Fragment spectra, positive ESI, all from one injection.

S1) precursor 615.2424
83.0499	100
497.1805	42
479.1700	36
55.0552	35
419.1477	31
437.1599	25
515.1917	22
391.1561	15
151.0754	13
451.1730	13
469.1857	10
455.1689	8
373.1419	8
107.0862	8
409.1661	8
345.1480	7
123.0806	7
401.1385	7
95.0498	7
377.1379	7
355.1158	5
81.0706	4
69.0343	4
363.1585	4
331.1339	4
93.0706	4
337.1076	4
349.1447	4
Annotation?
Neutral losses: C6H10O4 to 469.1857. Tentative composition C32H39O12+. Retention time: 188 s.

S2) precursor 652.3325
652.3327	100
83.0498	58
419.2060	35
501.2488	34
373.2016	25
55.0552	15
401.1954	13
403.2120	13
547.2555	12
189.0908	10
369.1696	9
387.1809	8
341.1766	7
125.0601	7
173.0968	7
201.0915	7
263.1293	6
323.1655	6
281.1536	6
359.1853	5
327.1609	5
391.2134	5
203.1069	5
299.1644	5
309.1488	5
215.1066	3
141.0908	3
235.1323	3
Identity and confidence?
Peaks explained: 501.2488 C28H37O8+, 419.2060 C23H31O7+, 83.0498 C5H7O+. Tentative composition C33H50NO12+. Retention time: 192 s.

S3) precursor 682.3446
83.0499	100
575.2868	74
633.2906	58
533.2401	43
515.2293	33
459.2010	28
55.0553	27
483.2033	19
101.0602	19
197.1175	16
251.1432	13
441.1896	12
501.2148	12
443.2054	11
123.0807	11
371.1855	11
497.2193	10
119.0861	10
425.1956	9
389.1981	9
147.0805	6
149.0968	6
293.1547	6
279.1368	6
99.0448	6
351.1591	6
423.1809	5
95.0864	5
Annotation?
Tentative composition C34H52NO13+. Retention time: 188 s.

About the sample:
Source: Astrotrichilia valiandra
Acquired on: Q Exactive
Material: leaves
Method: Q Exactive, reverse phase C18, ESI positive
Extract: ethyl acetate (100%)
Data set: sdiv ecometabolomics toydataset
